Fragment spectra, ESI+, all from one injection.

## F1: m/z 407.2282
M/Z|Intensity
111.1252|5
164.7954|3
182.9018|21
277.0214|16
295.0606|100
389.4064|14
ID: Ion formula C20H39O4S2+; adduct and structure open. A better scan would help confirm this. Some main peaks are unassigned, so the spectrum may be mixed. Observed at 29.9 min.

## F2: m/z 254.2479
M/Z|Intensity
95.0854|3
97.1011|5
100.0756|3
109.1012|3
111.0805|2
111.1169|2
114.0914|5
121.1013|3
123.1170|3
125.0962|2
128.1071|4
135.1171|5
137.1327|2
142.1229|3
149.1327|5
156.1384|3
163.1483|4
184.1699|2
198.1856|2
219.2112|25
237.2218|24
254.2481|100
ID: A weak lead: FA 16:1 amide, C16H31NO, [M+H]+. Observed at 30.0 min.
Annotated peaks: 95.0854 = C7H11+ (C9H21NO lost); 97.1011 = C7H13+ (C9H19NO lost); 100.0756 = C5H10NO+ (C11H22 lost); 109.1012 = C8H13+ (C8H19NO lost); 111.0805 = C7H11O+ (C9H21N lost); 111.1169 = C8H15+ (C8H17NO lost); 114.0914 = C6H12NO+ (C10H20 lost); 121.1013 = C9H13+ (C7H19NO lost); 123.1170 = C9H15+ (C7H17NO lost); 125.0962 = C8H13O+ (C8H19N lost); 128.1071 = C7H14NO+ (C9H18 lost); 135.1171 = C10H15+ (C6H17NO lost); 137.1327 = C10H17+ (C6H15NO lost); 142.1229 = C8H16NO+ (C8H16 lost); 156.1384 = C9H18NO+ (C7H14 lost); 184.1699 = C11H22NO+ (C5H10 lost); 198.1856 = C12H24NO+ (C4H8 lost); 219.2112 = C16H27+ (H2O + NH3 lost); 237.2218 = C16H29O+ (NH3 lost); 254.2481 = C16H32NO+ precursor

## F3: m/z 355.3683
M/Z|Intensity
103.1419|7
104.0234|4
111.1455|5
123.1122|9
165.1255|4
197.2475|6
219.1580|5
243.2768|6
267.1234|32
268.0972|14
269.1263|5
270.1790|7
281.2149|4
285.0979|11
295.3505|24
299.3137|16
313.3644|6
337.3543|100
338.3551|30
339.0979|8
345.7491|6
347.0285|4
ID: Reads as siloxane background ion. A better scan would help confirm this. Observed at 30.0 min.

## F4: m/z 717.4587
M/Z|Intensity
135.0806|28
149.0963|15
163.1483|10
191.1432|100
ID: Likely Antioxidant TH-1790, Cc1cc(C(C)(C)C)c(O)c(C)c1Cn1c(=O)n(Cc2c(C)cc(C(C)(C)C)c(O)c2C)c(=O)n(Cc2c(C)cc(C(C)(C)C)c(O)c2C)c1=O (C42H57N3O6, [M+NH4]+). Observed at 30.0 min.
Possible structures for C42H57N3O6 [M+NH4]+ (probability): Antioxidant TH-1790, Cc1cc(C(C)(C)C)c(O)c(C)c1Cn1c(=O)n(Cc2c(C)cc(C(C)(C)C)c(O)c2C)c(=O)n(Cc2c(C)cc(C(C)(C)C)c(O)c2C)c1=O: 82%; not listed: 18%
Annotated peaks: 135.0806 = C9H11O+; 149.0963 = C10H13O+; 163.1483 = C12H19+; 191.1432 = C13H19O+ (piece *Cc1c(C)cc(C(C)(C)C)c(O)c1C)

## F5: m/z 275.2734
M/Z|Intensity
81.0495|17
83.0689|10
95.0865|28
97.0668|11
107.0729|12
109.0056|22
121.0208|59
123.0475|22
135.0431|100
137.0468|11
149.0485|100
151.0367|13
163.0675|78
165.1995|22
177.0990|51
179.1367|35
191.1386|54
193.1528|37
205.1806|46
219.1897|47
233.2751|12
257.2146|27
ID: Ion formula C20H35+; adduct and structure open. A better scan would help confirm this. Some main peaks are unassigned, so the spectrum may be mixed. Observed at 30.1 min.

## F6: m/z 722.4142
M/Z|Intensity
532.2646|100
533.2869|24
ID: Best ion formula, uncertain: C42H57N3NaO6+. A better scan would help confirm this. Observed at 30.1 min.

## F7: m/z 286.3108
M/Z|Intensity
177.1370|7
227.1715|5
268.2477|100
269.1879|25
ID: Best ion formula, uncertain: C18H40NO+. A better scan would help confirm this. Observed at 30.3 min.

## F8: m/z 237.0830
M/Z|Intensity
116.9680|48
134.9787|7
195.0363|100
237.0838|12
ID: Probably not a sample metabolite as such: calcium adduct ion, CaC8H21O3S+. Observed at 30.3 min.

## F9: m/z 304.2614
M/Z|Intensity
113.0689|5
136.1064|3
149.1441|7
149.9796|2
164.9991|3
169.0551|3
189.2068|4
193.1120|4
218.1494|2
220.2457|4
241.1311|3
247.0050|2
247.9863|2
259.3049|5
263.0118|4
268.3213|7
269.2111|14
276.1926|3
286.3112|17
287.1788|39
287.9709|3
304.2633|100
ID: Ion formula C18H35NNaO+; adduct and structure open. Another ion of the same compound would help confirm this. Observed at 30.3 min.

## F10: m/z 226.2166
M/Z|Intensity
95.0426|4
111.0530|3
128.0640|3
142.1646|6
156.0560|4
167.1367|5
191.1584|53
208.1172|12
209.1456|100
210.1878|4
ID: Ion formula C14H28NO+; adduct and structure open. A better scan would help confirm this. Some main peaks are unassigned, so the spectrum may be mixed. Observed at 30.3 min.

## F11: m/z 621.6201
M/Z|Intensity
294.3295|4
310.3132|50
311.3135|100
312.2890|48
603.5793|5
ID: Best ion formula, uncertain: C40H79N2O2+. The selected precursor is its M+2 isotope peak. Observed at 30.4 min.

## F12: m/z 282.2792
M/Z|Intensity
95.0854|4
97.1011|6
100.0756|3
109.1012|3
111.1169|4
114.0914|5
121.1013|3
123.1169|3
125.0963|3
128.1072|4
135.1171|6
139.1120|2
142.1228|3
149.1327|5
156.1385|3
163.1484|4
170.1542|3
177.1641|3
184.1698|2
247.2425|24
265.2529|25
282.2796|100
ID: A weak lead: FA 18:1 amide, C18H35NO, [M+H]+. Observed at 30.5 min.
Annotated peaks: 95.0854 = C7H11+ (C11H25NO lost); 97.1011 = C7H13+ (C11H23NO lost); 100.0756 = C5H10NO+ (C13H26 lost); 109.1012 = C8H13+ (C10H23NO lost); 111.1169 = C8H15+ (C10H21NO lost); 114.0914 = C6H12NO+ (C12H24 lost); 121.1013 = C9H13+ (C9H23NO lost); 123.1169 = C9H15+ (C9H21NO lost); 125.0963 = C8H13O+ (C10H23N lost); 128.1072 = C7H14NO+ (C11H22 lost); 135.1171 = C10H15+ (C8H21NO lost); 139.1120 = C9H15O+ (C9H21N lost); 142.1228 = C8H16NO+ (C10H20 lost); 149.1327 = C11H17+ (C7H19NO lost); 156.1385 = C9H18NO+ (C9H18 lost); 170.1542 = C10H20NO+ (C8H16 lost); 184.1698 = C11H22NO+ (C7H14 lost); 247.2425 = C18H31+ (H2O + NH3 lost); 265.2529 = C18H33O+ (NH3 lost); 282.2796 = C18H36NO+ precursor

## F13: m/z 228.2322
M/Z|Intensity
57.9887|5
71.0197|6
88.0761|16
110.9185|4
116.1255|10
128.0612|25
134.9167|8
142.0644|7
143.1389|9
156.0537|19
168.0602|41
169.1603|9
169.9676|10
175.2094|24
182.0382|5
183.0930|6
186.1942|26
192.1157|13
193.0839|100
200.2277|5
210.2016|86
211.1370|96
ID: Best ion formula, uncertain: C14H30NO+. A better scan would help confirm this. Observed at 30.5 min.

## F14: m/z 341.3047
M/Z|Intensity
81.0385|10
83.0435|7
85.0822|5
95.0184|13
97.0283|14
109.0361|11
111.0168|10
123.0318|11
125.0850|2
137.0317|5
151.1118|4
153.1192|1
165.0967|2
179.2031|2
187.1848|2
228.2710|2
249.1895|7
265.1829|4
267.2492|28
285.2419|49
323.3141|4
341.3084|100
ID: Neutral losses: C4H8 to 285.2419. Small ions: 97.0283 C5H5O2+. No formula scored well. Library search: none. Observed at 30.5 min.

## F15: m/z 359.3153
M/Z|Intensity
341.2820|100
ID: Best ion formula, uncertain: C21H43O4+. A better scan would help confirm this. Some main peaks are unassigned, so the spectrum may be mixed. Observed at 30.6 min.

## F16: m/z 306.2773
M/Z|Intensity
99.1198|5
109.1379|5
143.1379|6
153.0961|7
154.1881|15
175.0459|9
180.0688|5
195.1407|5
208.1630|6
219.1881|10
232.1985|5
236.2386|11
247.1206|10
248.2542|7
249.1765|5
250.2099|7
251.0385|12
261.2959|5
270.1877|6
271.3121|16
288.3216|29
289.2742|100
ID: Best ion formula, uncertain: C18H37NNaO+. Another ion of the same compound would help confirm this. Observed at 30.7 min.

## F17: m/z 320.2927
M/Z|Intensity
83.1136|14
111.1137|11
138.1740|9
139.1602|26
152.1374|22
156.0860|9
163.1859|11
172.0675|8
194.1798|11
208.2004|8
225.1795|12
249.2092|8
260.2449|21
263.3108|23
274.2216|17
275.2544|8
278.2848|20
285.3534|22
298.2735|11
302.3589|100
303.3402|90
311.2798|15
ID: Best ion formula, uncertain: C19H39NNaO+. Another ion of the same compound would help confirm this. Observed at 30.7 min.

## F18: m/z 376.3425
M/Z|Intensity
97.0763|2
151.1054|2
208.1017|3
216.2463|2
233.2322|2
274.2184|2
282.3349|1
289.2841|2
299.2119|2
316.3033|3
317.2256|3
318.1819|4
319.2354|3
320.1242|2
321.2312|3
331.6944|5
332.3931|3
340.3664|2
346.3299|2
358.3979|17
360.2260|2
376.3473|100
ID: Neutral losses: HCl to 340.3664. Small ions: 97.0763 C5H9N2+. No formula scored well. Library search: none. Observed at 30.7 min.

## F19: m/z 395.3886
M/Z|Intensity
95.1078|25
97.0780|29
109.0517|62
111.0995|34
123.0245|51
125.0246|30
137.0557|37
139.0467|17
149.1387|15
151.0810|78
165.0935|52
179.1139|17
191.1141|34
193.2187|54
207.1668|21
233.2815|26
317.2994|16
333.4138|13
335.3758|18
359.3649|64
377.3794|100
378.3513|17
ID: Best ion formula, uncertain: C26H51O2+. Some main peaks are unassigned, so the spectrum may be mixed. Observed at 30.8 min.

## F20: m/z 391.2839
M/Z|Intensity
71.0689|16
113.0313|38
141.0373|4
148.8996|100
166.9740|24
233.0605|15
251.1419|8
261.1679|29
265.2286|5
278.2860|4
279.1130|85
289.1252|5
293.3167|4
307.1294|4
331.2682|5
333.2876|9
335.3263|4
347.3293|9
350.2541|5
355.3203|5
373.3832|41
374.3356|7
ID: Best ion formula, uncertain: C24H39O4+. A better scan would help confirm this. Some main peaks are unassigned, so the spectrum may be mixed. Observed at 30.8 min.

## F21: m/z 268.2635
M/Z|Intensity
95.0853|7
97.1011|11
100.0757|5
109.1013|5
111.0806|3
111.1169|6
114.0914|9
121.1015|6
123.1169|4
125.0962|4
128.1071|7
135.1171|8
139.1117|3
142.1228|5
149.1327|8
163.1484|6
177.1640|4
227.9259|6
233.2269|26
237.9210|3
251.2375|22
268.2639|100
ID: A weak lead: FA 17:1 amide, C17H33NO, [M+H]+. Observed at 31.0 min.
Annotated peaks: 95.0853 = C7H11+ (C10H23NO lost); 97.1011 = C7H13+ (C10H21NO lost); 100.0757 = C5H10NO+ (C12H24 lost); 109.1013 = C8H13+ (C9H21NO lost); 111.0806 = C7H11O+ (C10H23N lost); 111.1169 = C8H15+ (C9H19NO lost); 114.0914 = C6H12NO+ (C11H22 lost); 121.1015 = C9H13+ (C8H21NO lost); 123.1169 = C9H15+ (C8H19NO lost); 125.0962 = C8H13O+ (C9H21N lost); 128.1071 = C7H14NO+ (C10H20 lost); 135.1171 = C10H15+ (C7H19NO lost); 139.1117 = C9H15O+ (C8H19N lost); 142.1228 = C8H16NO+ (C9H18 lost); 233.2269 = C17H29+ (H2O + NH3 lost); 251.2375 = C17H31O+ (NH3 lost); 268.2639 = C17H34NO+ precursor

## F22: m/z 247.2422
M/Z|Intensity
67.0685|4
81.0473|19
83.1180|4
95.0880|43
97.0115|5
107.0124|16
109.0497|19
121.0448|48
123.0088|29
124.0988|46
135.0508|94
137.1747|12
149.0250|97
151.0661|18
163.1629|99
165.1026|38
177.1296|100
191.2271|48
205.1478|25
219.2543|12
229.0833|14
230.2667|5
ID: Ion formula C18H31+; adduct and structure open. A better scan would help confirm this. Some main peaks are unassigned, so the spectrum may be mixed. Observed at 31.0 min.

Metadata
Organism: Homo sapiens
Mass spectrometer: LTQ Orbitrap Velos
This injection: time: 18 hours; method: lipidomics, positive mode; treatment: mock infection; material: Calu-3 2B4 cells
Project: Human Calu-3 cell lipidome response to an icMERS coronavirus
